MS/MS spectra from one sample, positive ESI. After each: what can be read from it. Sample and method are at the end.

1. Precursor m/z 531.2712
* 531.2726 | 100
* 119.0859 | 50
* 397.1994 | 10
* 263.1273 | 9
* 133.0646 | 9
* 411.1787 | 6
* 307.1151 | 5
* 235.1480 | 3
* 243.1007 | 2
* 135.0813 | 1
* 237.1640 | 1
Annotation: Low-mass fragments fit 119.0859 C9H11+. Ranked ion formulas (unconfirmed): C33H39O6+ 0.47. Elutes at 165 s.

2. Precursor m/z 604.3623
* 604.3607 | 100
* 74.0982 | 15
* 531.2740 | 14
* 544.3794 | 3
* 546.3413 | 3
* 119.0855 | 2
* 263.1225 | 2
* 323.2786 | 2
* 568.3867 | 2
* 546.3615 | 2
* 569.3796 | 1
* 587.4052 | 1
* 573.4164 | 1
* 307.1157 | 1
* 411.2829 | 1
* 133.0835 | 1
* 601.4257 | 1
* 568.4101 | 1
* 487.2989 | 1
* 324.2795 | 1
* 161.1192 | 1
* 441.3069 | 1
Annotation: Precursor loses HCl to 568.3867. Low-mass fragments fit 119.0855 C9H11+. Elutes at 166 s.

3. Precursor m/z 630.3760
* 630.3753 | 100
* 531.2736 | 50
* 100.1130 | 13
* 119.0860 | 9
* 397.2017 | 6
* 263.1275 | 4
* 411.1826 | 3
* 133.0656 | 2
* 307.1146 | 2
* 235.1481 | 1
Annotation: Low-mass fragments fit 119.0860 C9H11+, 100.1130 C6H14N+. Ranked ion formulas (unconfirmed): C39H52NO6+ 0.23; C32H57NO9P+ 0.13. Elutes at 167 s.

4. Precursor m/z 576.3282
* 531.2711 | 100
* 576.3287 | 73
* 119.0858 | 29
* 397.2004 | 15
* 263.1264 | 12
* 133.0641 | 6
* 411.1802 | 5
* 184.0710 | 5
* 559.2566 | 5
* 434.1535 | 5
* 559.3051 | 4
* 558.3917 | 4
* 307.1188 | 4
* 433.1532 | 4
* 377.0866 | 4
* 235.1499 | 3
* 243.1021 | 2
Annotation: Precursor loses C2H7N to 531.2711. Low-mass fragments fit 119.0858 C9H11+. Ranked ion formulas (unconfirmed): C35H46NO6+ 0.36; C30H46N3O8+ 0.16. Elutes at 169 s.

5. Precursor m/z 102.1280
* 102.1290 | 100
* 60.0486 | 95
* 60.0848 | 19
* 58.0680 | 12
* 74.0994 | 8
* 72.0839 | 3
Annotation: Ion formula probably C6H16N+. Elutes at 170 s.

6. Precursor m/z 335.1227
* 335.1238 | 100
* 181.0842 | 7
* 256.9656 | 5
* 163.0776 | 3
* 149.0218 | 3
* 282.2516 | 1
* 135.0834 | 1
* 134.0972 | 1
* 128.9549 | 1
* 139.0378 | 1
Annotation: Ion formula probably C19H20NaO4+. This ion alone may not settle the call. Elutes at 171 s.

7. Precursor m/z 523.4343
* 523.4313 | 100 C32H59O5+ precursor
* 505.4223 | 62 C32H57O4+ (loss of H2O)
* 487.4113 | 30 C32H55O3+ (loss of 2 H2O)
* 469.4032 | 29 C32H53O2+ (loss of 3 H2O)
* 506.4294 | 17 C32H58O4+•
* 470.3951 | 12
* 184.0712 | 10
* 389.3416 | 7 C26H45O2+
* 387.3259 | 7
* 488.4232 | 7 C32H56O3+•
* 445.3998 | 6
* 251.1993 | 6 C16H27O2+
* 463.3184 | 6
* 470.4153 | 5
* 265.2202 | 5
* 181.1183 | 5
* 255.2319 | 5 C16H31O2+
* 463.2980 | 4
* 309.1858 | 3
* 131.0852 | 2
* 219.2027 | 2
* 123.0834 | 2
Annotation: Ion formula probably C32H59O5+. Elutes at 171 s.

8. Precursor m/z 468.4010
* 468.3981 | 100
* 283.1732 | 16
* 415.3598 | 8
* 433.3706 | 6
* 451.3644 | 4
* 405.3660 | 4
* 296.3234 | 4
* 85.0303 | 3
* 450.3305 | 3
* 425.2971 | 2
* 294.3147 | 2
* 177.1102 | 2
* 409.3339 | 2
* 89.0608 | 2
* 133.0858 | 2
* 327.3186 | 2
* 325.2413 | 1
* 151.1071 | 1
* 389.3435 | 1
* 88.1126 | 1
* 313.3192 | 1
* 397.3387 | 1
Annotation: Low-mass fragments fit 151.1071 C5H15N2O3+, 89.0608 C4H9O2+, 88.1126 C5H14N+. Elutes at 172 s.

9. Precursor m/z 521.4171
* 521.4184 | 100 C32H57O5+ precursor
* 503.4073 | 18 C32H55O4+ (loss of H2O)
* 468.3943 | 7 C32H52O2+•
* 504.4169 | 6 C32H56O4+•
* 467.3792 | 4
* 349.3062 | 4
* 504.2978 | 4
* 279.2333 | 4 C18H31O2+
* 391.3596 | 3 C26H47O2+
* 485.3857 | 3
* 449.3789 | 2 C32H49O+ (loss of H8O4)
* 111.0451 | 2 C6H7O2+
* 121.1003 | 2 C9H13+
* 111.1167 | 1 C8H15+
* 109.0981 | 1
* 184.0713 | 1
* 391.3756 | 1
* 223.1582 | 1
* 379.2702 | 1
* 379.2949 | 1
* 375.3497 | 1
* 133.1012 | 1 C10H13+
Annotation: Ion formula probably C32H57O5+. This scan alone may not settle the call. Elutes at 173 s.
Chance of each structure for C32H56O5 [M+H]+: 0.11 CCCCCCCCOC(=O)CCC(C)C1CCC2C3C(O)CC4CC(O)CCC4(C)C3CC(O)C12C; 0.05 CC(C)CCCCCOC(=O)CCC(C)C1CCC2C3C(O)CC4CC(O)CCC4(C)C3CC(O)C12C; 0.84 not listed

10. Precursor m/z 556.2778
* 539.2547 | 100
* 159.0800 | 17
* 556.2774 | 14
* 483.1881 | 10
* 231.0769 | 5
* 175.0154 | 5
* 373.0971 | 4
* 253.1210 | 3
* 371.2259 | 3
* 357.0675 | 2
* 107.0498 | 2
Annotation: Precursor loses NH3 to 539.2547. Ranked ion formulas (unconfirmed): C33H38N3O5+ 0.35; C31H39N3NaO5+ 0.09. Elutes at 173 s.

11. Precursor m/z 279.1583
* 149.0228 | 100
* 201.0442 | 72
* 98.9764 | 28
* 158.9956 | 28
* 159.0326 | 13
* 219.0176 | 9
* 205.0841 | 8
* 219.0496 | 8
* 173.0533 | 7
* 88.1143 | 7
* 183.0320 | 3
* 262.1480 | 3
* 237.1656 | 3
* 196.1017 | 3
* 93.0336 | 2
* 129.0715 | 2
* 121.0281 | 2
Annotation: Likely calcium adduct ion: CaC10H27N2O4+. Elutes at 175 s.

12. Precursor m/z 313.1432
* 149.0231 | 100 C8H5O3+
* 91.0553 | 67 C7H7+
* 313.1448 | 41 C19H21O4+ precursor
* 205.0855 | 41 C12H13O3+
* 271.9388 | 11
* 296.1695 | 8
* 296.2302 | 4
* 214.1493 | 4
* 121.0263 | 4
* 296.2557 | 3
* 147.1187 | 3
* 65.0410 | 3
* 271.1492 | 2
Annotation: [M+H]+ of C19H20O4; probably Benzyl butyl phthalate, CCCCOC(=O)c1ccccc1C(=O)OCc1ccccc1 or a near isomer. Class: Benzene and substituted derivatives. Elutes at 175 s.
Chance of each structure for C19H20O4 [M+H]+: 0.45 Benzyl butyl phthalate, CCCCOC(=O)c1ccccc1C(=O)OCc1ccccc1; 0.55 not listed

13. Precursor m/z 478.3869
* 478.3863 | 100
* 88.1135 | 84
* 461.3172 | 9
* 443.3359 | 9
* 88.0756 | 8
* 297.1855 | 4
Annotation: Ion formula C29H52NO4+; adduct and structure open. This scan alone may not settle the call. Elutes at 178 s.

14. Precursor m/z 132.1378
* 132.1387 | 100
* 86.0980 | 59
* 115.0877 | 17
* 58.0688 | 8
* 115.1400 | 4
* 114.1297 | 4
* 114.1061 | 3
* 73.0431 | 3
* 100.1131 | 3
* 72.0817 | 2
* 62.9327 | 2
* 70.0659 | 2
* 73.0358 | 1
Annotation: Ion formula probably C7H18NO+. This spectrum alone may not be enough to confirm it. Elutes at 180 s.

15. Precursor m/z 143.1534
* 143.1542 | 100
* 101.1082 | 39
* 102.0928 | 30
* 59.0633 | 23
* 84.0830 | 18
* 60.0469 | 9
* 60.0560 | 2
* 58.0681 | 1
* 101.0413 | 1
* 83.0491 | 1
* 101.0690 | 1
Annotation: Ion formula probably C8H19N2+. This ion alone may not settle the call. Elutes at 180 s.

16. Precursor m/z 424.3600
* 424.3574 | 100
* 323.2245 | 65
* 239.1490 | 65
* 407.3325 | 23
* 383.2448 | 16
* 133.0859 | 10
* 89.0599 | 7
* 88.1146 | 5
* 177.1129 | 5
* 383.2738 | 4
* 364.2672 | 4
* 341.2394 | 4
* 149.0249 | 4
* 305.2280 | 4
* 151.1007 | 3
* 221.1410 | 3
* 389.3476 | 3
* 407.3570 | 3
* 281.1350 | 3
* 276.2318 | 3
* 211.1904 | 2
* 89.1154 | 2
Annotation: Precursor loses NH3 to 407.3325. Low-mass fragments fit 89.0599 C4H9O2+. Elutes at 181 s.

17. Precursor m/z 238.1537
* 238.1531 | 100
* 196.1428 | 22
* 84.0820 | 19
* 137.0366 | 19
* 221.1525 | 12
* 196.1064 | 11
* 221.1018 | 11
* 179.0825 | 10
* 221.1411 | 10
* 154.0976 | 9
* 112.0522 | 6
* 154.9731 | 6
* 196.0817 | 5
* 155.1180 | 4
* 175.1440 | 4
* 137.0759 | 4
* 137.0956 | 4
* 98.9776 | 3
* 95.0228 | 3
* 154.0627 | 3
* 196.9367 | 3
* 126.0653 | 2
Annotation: Precursor loses C2H2O to 196.1428, C3H6 to 196.1064. Elutes at 183 s.

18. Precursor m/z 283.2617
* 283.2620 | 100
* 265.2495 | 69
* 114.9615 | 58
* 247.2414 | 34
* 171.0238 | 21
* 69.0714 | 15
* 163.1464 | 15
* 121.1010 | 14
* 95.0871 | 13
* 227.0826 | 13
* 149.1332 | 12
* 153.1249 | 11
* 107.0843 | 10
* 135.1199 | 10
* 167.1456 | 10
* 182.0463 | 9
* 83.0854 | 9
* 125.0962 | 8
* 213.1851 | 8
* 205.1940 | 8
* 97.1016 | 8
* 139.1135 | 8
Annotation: Ion formula C18H35O2+; adduct and structure open. This scan alone may not settle the call. Elutes at 183 s.

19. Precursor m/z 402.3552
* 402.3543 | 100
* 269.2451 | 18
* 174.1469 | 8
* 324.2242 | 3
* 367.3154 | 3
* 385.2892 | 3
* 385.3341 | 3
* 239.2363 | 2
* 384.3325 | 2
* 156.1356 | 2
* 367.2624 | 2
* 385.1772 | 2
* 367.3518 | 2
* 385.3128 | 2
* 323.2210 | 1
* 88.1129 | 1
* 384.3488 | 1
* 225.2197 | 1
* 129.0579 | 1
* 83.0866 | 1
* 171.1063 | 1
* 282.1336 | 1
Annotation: Low-mass fragments fit 88.1129 C5H14N+, 83.0866 C6H11+. Elutes at 184 s.

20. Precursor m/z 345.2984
* 327.2892 | 100 C20H39O3+ (loss of H2O)
* 345.2989 | 29 C20H41O4+ precursor
* 328.0783 | 23
* 253.2494 | 23
* 271.2648 | 7 C17H35O2+ (loss of C3H6O2)
* 95.0865 | 6 C7H11+
* 57.0738 | 5
* 328.2263 | 5
* 97.0995 | 4
* 71.0874 | 4
* 109.1041 | 4
* 327.2140 | 3
* 123.1138 | 3
* 262.1623 | 3
* 98.9854 | 3
* 81.0730 | 3
* 234.0346 | 3
* 85.1022 | 3
* 137.1322 | 2
* 216.0376 | 2
Annotation: Likely formula C20H40O4 ([M+H]+, ion C20H41O4+). This scan alone may not settle the call. Elutes at 186 s.

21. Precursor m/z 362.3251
* 327.2884 | 100 C20H39O3+ (loss of H2O + NH3)
* 345.2993 | 54 C20H41O4+ (loss of NH3)
* 253.2519 | 23 C17H33O+
* 362.3259 | 14 C20H44NO4+ precursor
* 271.2625 | 6 C17H35O2+ (loss of C3H9NO2)
* 57.0731 | 5
* 71.0876 | 5
* 95.0863 | 4
* 85.1035 | 3
* 109.1017 | 2
* 81.0715 | 2
* 235.2410 | 2
* 97.1032 | 2
* 123.1164 | 2
* 83.0877 | 2
Annotation: Likely the lipid MG 17:0 (C20H40O4, [M+NH4]+). Elutes at 186 s.

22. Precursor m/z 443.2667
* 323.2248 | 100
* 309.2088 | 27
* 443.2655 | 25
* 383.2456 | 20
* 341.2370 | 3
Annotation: Precursor loses C2H4O2 to 383.2456. Ranked ion formulas (unconfirmed): C20H45O6P2+ 0.13. Elutes at 186 s.

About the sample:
Sample origin: Homo sapiens
Method: positive mode
Material: postmortem serum
Clinical group: Sudden Infant Death Syndrome
Project: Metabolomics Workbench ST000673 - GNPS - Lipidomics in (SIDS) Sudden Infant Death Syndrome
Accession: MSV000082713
